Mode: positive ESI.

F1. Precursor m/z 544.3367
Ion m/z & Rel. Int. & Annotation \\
544.337 & 99 & precursor \\
487.267 & 102 &  \\
486.268 & 273 &  \\
485.264 & 1000 & C23H43NaO7P+ (loss of C3H9N) \\
441.234 & 35 &  \\
340.294 & 75 &  \\
339.288 & 218 &  \\
265.254 & 38 &  \\
184.075 & 76 &  \\
146.982 & 308 & C2H5NaO4P+ \\
140.070 & 39 &  \\
112.112 & 41 & C7H14N+ \\
104.107 & 395 & C5H14NO+ \\
81.058 & 32 &  \\
C26H52NNaO7P+; most likely C26H52NO7P as [M+Na]+. No structure assigned. Likely class: Glycerophospholipids. Estimated probability 0.95. Retention time: 3.8 min.

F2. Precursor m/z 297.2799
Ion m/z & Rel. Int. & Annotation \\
247.240 & 185 & C18H31+ (loss of CH6O2) \\
163.151 & 205 &  \\
149.133 & 351 & C11H17+ \\
135.118 & 554 & C10H15+ \\
121.102 & 1000 & C9H13+ \\
111.081 & 320 & C7H11O+ \\
109.103 & 266 & C8H13+ \\
107.087 & 877 & C8H11+ \\
97.101 & 398 & C7H13+ \\
97.064 & 452 & C6H9O+ \\
95.085 & 496 & C7H11+ \\
93.070 & 877 & C7H9+ \\
91.055 & 224 & C7H7+ \\
81.069 & 201 & C6H9+ \\
C19H37O2+; most likely C19H36O2 as [M+H]+. No structure assigned. Estimated probability 0.81. Retention time: 5.8 min.

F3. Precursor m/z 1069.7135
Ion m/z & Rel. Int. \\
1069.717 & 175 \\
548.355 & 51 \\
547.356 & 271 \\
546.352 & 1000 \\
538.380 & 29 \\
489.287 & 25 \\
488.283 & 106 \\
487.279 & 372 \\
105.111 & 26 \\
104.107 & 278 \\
Composition C52H108N2NaO14P2+; not identified further. Much of the strong signal is not assigned to this ion. Retention time: 4.3 min.

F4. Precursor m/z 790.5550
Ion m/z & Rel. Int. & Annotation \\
520.327 & 51 &  \\
519.324 & 261 &  \\
518.321 & 1000 &  \\
461.253 & 50 &  \\
460.251 & 186 &  \\
459.248 & 739 &  \\
313.274 & 34 &  \\
184.074 & 35 &  \\
146.984 & 62 & C4H4O4P+ \\
105.111 & 27 &  \\
104.107 & 382 & C5H14NO+ \\
86.097 & 26 &  \\
Tentatively the lipid PC 34:2;O2 (C42H80NO10P, [M+H]+). This scan alone may not settle the call. Estimated probability 0.53. Retention time: 3.7 min.

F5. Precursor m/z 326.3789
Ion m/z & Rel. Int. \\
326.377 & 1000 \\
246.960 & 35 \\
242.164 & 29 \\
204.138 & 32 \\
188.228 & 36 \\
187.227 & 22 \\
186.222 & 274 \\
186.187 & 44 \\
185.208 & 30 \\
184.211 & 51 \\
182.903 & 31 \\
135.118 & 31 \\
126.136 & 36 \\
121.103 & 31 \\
Tentatively Didecyl-dimethylammonium, CCCCCCCCCC[N+](C)(C)CCCCCCCCCC or a related isomer (C22H48N, [M]+). Retention time: 5.3 min.

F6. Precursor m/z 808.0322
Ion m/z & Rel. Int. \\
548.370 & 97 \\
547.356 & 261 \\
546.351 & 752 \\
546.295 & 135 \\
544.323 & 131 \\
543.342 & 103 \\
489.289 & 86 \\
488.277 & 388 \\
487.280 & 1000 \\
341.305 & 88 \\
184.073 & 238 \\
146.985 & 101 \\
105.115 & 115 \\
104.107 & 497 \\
Small ions: 105.115 C3H13N4+, 104.107 C5H14NO+. Commonly read as 104.107 (choline), though other structures fit. No confident formula. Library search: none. Retention time: 4.3 min.

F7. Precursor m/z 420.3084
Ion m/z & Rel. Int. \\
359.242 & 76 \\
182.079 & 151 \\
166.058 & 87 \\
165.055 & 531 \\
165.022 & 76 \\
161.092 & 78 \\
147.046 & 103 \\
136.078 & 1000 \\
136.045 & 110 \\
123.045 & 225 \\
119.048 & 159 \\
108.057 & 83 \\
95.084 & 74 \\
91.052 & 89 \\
Composition C25H42NO4+; not identified further. This scan alone may not settle the call. Much of the strong signal is not assigned to this ion. Retention time: 4.9 min.

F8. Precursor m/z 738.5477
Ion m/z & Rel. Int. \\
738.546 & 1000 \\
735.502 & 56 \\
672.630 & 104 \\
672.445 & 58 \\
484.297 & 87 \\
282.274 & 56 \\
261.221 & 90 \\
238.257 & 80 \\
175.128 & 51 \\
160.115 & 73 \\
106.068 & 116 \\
Best ion formula, uncertain: C42H77NO7P+. This scan alone may not settle the call. Retention time: 7.4 min.

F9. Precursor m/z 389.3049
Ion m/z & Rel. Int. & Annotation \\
167.100 & 27 &  \\
166.094 & 117 &  \\
165.092 & 1000 & C10H13O2+ \\
164.982 & 27 &  \\
149.024 & 27 &  \\
137.097 & 139 & C9H13O+ \\
137.060 & 29 &  \\
123.117 & 40 & C9H15+ \\
122.071 & 43 &  \\
121.105 & 50 &  \\
119.085 & 27 &  \\
109.103 & 55 & C8H13+ \\
107.092 & 30 &  \\
95.051 & 30 &  \\
C25H41O3+; most likely C25H40O3 as [M+H]+. No structure assigned. Estimated probability 0.78. Retention time: 5.7 min.
Chance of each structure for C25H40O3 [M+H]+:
- CC(=O)C(C)CCCC(C)CCCC1(C)CCc2c(C)c(O)c(C)c(C)c2O1 (44%)
- CCCCCCCCCCC1(C)CCc2c(C)c(OC(C)=O)c(C)c(C)c2O1 (4%)
- something else (52%)

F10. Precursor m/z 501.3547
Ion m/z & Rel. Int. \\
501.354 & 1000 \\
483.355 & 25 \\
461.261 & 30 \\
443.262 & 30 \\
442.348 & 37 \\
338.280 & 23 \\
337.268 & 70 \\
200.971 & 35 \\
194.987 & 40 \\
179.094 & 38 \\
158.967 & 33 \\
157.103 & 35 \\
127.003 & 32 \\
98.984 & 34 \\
Best ion formula, uncertain: C29H50NaO5+. Another ion of the same compound would help confirm this. Retention time: 4.6 min.

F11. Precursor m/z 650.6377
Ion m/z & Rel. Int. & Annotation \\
634.644 & 153 &  \\
436.309 & 112 &  \\
435.297 & 180 &  \\
282.279 & 150 & C18H36NO+ \\
265.272 & 241 &  \\
264.270 & 1000 & C18H34N+ \\
252.269 & 146 & C17H34N+ \\
250.253 & 91 & C17H32N+ \\
236.240 & 112 & C16H30N+ \\
218.156 & 267 &  \\
211.211 & 77 &  \\
184.078 & 164 &  \\
95.051 & 84 &  \\
81.069 & 77 & C6H9+ \\
C42H84NO3+; most likely C42H83NO3 as [M+H]+. No structure assigned. This scan alone may not settle the call. Estimated probability 0.71. Retention time: 7.1 min.

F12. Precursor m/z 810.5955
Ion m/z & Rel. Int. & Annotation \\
810.599 & 106 & precursor \\
752.518 & 53 & C42H75NO8P+ (loss of C4H10) \\
751.581 & 115 &  \\
751.518 & 120 &  \\
750.570 & 99 &  \\
628.532 & 64 & C40H70NO4+ \\
627.528 & 90 &  \\
626.584 & 114 &  \\
606.549 & 63 & C38H72NO4+ \\
605.537 & 136 &  \\
264.278 & 56 &  \\
185.077 & 77 &  \\
184.075 & 1000 &  \\
146.982 & 223 &  \\
C46H85NO8P+; most likely C46H84NO8P as [M+H]+. No structure assigned. Estimated probability 0.80. Retention time: 6.6 min.

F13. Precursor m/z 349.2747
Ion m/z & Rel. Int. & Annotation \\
349.276 & 494 & precursor \\
294.210 & 144 &  \\
293.212 & 469 & C18H29O3+ (loss of C4H8) \\
233.190 & 124 & C16H25O+ \\
180.148 & 169 &  \\
179.143 & 1000 & C12H19O+ \\
149.098 & 151 & C10H13O+ \\
147.121 & 140 &  \\
137.096 & 118 & C9H13O+ \\
135.084 & 131 &  \\
123.080 & 759 & C8H11O+ \\
119.083 & 118 &  \\
109.065 & 172 & C7H9O+ \\
105.070 & 129 & C8H9+ \\
C22H37O3+; most likely C22H36O3 as [M+H]+. No structure assigned. Estimated probability 0.80. Retention time: 4.5 min.
Chance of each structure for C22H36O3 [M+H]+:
- CCCC=Cc1oc(CCCCCCCCCCC(=O)O)c(C)c1C (30%)
- something else (70%)

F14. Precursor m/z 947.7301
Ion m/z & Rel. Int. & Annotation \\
615.277 & 73 &  \\
599.226 & 56 &  \\
594.240 & 55 &  \\
487.364 & 61 &  \\
486.364 & 472 &  \\
486.278 & 58 &  \\
486.082 & 60 &  \\
485.359 & 1000 & C29H50NaO4+ \\
484.354 & 106 &  \\
403.095 & 51 &  \\
354.082 & 66 &  \\
349.212 & 250 & C22H30NaO2+ \\
341.277 & 56 &  \\
272.199 & 56 &  \\
Best ion formula, uncertain: C58H100NaO8+. Another ion of the same compound would help confirm this. Estimated probability 0.74. Retention time: 5.6 min.

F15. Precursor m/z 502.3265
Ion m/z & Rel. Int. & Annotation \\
502.330 & 206 & precursor \\
459.248 & 83 &  \\
445.270 & 146 & C21H43NaO6P+ (loss of C3H7N) \\
444.262 & 439 &  \\
444.134 & 76 &  \\
443.252 & 1000 & C21H41NaO6P+ (loss of C3H9N) \\
399.217 & 83 &  \\
187.014 & 67 &  \\
155.015 & 74 &  \\
147.082 & 70 & C10H11O+ \\
146.983 & 204 & C2H5NaO4P+ \\
140.075 & 76 &  \\
104.107 & 403 & C5H14NO+ \\
86.096 & 98 & C5H12N+ \\
Tentatively the lipid LPC O-16:1 (C24H50NO6P, [M+Na]+). Estimated probability 0.60. Retention time: 3.8 min.

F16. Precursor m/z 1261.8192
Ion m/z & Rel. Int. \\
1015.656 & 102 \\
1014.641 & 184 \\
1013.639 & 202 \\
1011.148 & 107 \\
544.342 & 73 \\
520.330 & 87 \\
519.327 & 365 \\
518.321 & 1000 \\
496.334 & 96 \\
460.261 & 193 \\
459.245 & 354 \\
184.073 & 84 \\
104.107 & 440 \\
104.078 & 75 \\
Small ions: 104.107 C5H14NO+. Commonly read as 104.107 (choline), though other structures fit. No confident formula. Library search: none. Retention time: 3.6 min.

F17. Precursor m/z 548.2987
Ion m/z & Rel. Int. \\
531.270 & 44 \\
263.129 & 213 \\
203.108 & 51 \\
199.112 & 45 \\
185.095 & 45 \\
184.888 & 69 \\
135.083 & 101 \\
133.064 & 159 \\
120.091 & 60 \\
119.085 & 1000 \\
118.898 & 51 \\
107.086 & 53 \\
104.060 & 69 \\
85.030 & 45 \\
Small ions: 107.086 C8H11+. Formula candidates: C25H46N3O8S+, score 0.11. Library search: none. Retention time: 5.8 min.

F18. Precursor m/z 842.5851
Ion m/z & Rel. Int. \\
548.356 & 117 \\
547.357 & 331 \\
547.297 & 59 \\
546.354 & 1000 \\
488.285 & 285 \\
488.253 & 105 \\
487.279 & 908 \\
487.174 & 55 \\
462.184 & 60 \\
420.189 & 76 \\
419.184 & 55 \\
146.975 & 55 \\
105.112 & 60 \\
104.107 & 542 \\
Best ion formula, uncertain: C46H85NO10P+. This scan alone may not settle the call. Retention time: 4.3 min.

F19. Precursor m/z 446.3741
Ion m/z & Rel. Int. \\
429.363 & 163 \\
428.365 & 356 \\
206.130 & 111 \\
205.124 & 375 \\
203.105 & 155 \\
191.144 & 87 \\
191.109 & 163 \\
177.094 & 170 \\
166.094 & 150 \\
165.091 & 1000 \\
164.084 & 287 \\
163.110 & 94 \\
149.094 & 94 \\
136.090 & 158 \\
Best ion formula, uncertain: C29H49O3+. What was isolated is the M+1 isotope of that ion. Estimated probability 0.63. Retention time: 6.7 min.

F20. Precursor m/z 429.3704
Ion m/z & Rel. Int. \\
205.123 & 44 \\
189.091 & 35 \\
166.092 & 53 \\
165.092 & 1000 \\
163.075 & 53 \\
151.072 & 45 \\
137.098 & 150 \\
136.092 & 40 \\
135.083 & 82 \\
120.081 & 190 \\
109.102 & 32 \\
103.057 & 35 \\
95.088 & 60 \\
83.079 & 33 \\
Formula candidates: C29H49O2+, score 0.54; C24H49N2O4+, score 0.14. Assuming C29H49O2+: fragment formulas: 205.123 C13H17O2+, 165.092 C10H13O2+, 163.075 C10H11O2+, 137.098 C9H13O+. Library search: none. Retention time: 6.6 min.

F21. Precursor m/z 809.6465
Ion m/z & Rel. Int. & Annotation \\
752.527 & 141 &  \\
751.569 & 115 &  \\
751.523 & 117 &  \\
750.583 & 164 & C44H81NO6P+ (loss of C3H9N) \\
628.528 & 124 &  \\
627.544 & 138 &  \\
626.587 & 104 & C42H76NO2+ \\
485.348 & 136 & C26H50N2O4P+ \\
351.221 & 147 &  \\
283.012 & 143 &  \\
184.074 & 1000 & C5H15NO4P+ \\
179.176 & 111 &  \\
167.184 & 92 &  \\
146.984 & 330 & C4H4O4P+ \\
Best ion formula, uncertain: C47H90N2O6P+. Estimated probability 0.59. Retention time: 5.9 min.

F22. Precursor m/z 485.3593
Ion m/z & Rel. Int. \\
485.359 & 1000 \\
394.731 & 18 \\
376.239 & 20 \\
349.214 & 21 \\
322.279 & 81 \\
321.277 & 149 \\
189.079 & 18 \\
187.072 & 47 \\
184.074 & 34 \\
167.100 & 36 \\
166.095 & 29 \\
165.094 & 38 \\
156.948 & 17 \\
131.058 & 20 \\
Best ion formula, uncertain: C29H50NaO4+. Another ion of the same compound would help confirm this. Retention time: 5.6 min.

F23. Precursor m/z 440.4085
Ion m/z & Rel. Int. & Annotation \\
440.405 & 351 &  \\
341.324 & 284 &  \\
340.321 & 1000 & C21H42NO2+ \\
300.290 & 181 & C18H38NO2+ \\
284.266 & 178 &  \\
283.263 & 645 & C18H35O2+ \\
195.006 & 115 &  \\
155.013 & 148 &  \\
146.060 & 88 &  \\
135.122 & 86 &  \\
133.086 & 164 &  \\
102.092 & 306 & C5H12NO+ \\
98.984 & 120 &  \\
85.061 & 120 &  \\
Best ion formula, uncertain: C27H54NO3+. This scan alone may not settle the call. Estimated probability 0.85. Retention time: 5.1 min.

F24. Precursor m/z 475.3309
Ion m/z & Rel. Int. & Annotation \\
275.152 & 128 &  \\
260.190 & 33 &  \\
259.187 & 166 &  \\
258.186 & 1000 & C17H24NO+ \\
243.161 & 53 &  \\
242.156 & 59 & C16H20NO+ \\
230.155 & 28 &  \\
228.136 & 47 &  \\
216.137 & 57 &  \\
215.132 & 64 &  \\
202.124 & 41 & C13H16NO+ \\
188.106 & 34 &  \\
176.107 & 26 &  \\
174.095 & 21 &  \\
Best ion formula, uncertain: C31H43N2O2+. This scan alone may not settle the call. Estimated probability 0.74. Retention time: 6.7 min.

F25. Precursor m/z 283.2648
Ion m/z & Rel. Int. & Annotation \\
191.179 & 294 &  \\
163.149 & 262 &  \\
149.134 & 425 & C11H17+ \\
135.117 & 1000 & C10H15+ \\
125.097 & 235 & C8H13O+ \\
121.102 & 833 & C9H13+ \\
111.081 & 308 & C7H11O+ \\
109.102 & 403 & C8H13+ \\
107.086 & 867 & C8H11+ \\
97.101 & 347 & C7H13+ \\
97.065 & 365 & C6H9O+ \\
95.086 & 566 & C7H11+ \\
93.071 & 892 & C7H9+ \\
83.086 & 316 & C6H11+ \\
C18H35O2+; most likely C18H34O2 as [M+H]+. No structure assigned. Likely class: Fatty Acyls. Estimated probability 0.87. Retention time: 4.5 min.

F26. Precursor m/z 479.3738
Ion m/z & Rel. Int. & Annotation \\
341.306 & 83 & C21H41O3+ \\
315.230 & 53 &  \\
205.123 & 64 & C13H17O2+ \\
177.090 & 65 & C11H13O2+ \\
166.095 & 89 &  \\
165.091 & 1000 & C10H13O2+ \\
164.818 & 58 &  \\
163.114 & 125 &  \\
151.084 & 48 &  \\
149.092 & 66 &  \\
138.104 & 64 &  \\
137.098 & 102 &  \\
93.071 & 51 & C7H9+ \\
91.056 & 57 &  \\
C29H51O5+; most likely C29H50O5 as [M+H]+. No structure assigned. Estimated probability 0.79. Retention time: 4.6 min.
Chance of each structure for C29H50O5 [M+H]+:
- Cc1c(C)c2c(c(C)c1O)CCC(C)(CCCC(CO)CCCC(CO)CCCC(C)CO)O2 (20%)
- Cc1c(C)c2c(c(C)c1O)CCC(C)(CCCC(C)CCCC(C)(O)CCC(O)C(C)(C)O)O2 (11%)
- CCC(O)C(O)CCC(C)(O)CCCC(C)CCCC1(C)CCc2c(C)c(O)c(C)c(C)c2O1 (5%)
- something else (64%)

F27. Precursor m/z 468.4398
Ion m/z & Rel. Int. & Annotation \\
468.443 & 242 & precursor \\
412.731 & 111 &  \\
412.379 & 143 & C25H50NO3+ (loss of C4H8) \\
370.367 & 121 & C23H48NO2+ (loss of C6H10O) \\
369.349 & 328 & C27H45+ (loss of C2H13NO3) \\
368.350 & 1000 & C23H46NO2+ \\
328.322 & 121 & C20H42NO2+ \\
312.299 & 91 &  \\
311.295 & 570 & C20H39O2+ \\
274.187 & 99 &  \\
191.188 & 114 &  \\
126.024 & 99 &  \\
102.093 & 158 & C5H12NO+ \\
85.063 & 96 &  \\
Tentatively CCCCCCCCCCCCCCCCCC(=O)OCCN1C(C)(C)CC(O)CC1(C)C or a related isomer (C29H57NO3, [M+H]+). Likely class: Fatty Acyls. Estimated probability 0.52. Retention time: 6.2 min.
Chance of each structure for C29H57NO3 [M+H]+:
- CCCCCCCCCCCCCCCCCC(=O)OCCN1C(C)(C)CC(O)CC1(C)C (35%)
- something else (65%)

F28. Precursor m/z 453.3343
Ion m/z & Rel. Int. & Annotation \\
372.172 & 59 &  \\
371.258 & 61 &  \\
351.111 & 61 &  \\
205.050 & 100 &  \\
190.085 & 61 &  \\
188.043 & 188 &  \\
187.037 & 1000 & C9H8NaO3+ \\
Best ion formula, uncertain: C28H46NaO3+. Estimated probability 0.58. Retention time: 7.5 min.
Chance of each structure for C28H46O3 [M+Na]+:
- Cc1c(O)cc2c(c1C=O)OC(C)(CCCC(C)CCCC(C)CCCC(C)C)CC2 (11%)
- Cc1cc(O)c(C=O)c2c1OC(C)(CCCC(C)CCCC(C)CCCC(C)C)CC2 (10%)
- CC(=O)c1c(O)ccc2c1OC(C)(CCCC(C)CCCC(C)CCCC(C)C)CC2 (6%)
- CC(=O)c1cc2c(cc1O)OC(C)(CCCC(C)CCCC(C)CCCC(C)C)CC2 (4%)
- something else (69%)

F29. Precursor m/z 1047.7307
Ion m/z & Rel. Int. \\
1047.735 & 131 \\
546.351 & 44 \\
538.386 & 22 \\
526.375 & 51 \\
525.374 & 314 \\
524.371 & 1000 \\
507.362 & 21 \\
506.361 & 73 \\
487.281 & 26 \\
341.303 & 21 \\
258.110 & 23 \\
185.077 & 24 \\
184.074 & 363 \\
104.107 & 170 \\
Composition C52H109N2O14P2+; not identified further. Much of the strong signal is not assigned to this ion. Retention time: 4.3 min.

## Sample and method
Organism: Mus musculus
Acquired on: impact
Run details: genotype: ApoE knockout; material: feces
Data set: ApoE-Knockout Mice Hypoxia Antibiotics
